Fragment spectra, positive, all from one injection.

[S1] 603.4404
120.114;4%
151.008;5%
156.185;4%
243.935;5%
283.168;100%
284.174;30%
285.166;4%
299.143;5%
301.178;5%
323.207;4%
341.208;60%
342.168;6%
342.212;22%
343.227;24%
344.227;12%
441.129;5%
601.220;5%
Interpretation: Ion formula probably C40H59O4+. Estimated probability 0.53. Retention time: 246 s.
Annotated peaks: m/z 283.168 C19H23O2+; m/z 285.166 C22H21+; m/z 299.143 C22H19O+; m/z 301.178 C19H25O3+; m/z 341.208 C22H29O3+; m/z 343.227 C22H31O3+

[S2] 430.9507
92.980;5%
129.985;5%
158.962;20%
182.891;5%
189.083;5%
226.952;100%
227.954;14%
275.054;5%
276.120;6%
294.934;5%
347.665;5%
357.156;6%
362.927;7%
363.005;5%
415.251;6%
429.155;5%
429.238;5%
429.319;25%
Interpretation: Likely inorganic or metal-containing ion. Estimated probability 0.80. Retention time: 747 s.

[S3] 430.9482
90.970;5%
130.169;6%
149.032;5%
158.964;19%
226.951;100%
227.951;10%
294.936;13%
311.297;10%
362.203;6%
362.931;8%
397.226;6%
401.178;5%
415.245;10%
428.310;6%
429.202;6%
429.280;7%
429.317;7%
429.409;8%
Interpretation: Likely inorganic or metal-containing ion. Estimated probability 0.80. Retention time: 716 s.

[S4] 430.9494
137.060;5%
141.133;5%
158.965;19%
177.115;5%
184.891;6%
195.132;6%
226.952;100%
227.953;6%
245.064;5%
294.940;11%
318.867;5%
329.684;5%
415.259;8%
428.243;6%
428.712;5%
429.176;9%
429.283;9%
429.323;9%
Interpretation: Likely inorganic or metal-containing ion. This scan alone may not settle the call. Estimated probability 0.61. Retention time: 621 s.

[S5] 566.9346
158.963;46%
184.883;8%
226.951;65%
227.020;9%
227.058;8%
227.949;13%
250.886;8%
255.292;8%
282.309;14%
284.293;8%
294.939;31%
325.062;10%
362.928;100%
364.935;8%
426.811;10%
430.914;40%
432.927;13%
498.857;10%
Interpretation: Likely inorganic or metal-containing ion. This scan alone may not settle the call. Estimated probability 0.76. Retention time: 716 s.

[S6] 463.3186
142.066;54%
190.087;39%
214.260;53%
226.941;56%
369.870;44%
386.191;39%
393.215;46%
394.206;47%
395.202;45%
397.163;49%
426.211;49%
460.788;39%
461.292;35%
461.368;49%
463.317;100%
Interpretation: Ion formula probably C26H48KO4+. Another ion of the same compound would help confirm this. Retention time: 575 s.

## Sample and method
Sample origin: Cyanobacteria
Mass spectrometer: maXis
Preparation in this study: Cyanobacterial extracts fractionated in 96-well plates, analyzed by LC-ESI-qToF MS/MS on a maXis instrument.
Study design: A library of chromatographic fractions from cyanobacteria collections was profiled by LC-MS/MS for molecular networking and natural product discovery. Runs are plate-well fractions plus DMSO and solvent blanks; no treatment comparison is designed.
Method: LC-ESI-qToF MS/MS, maXis
Project: Cyanobacteria
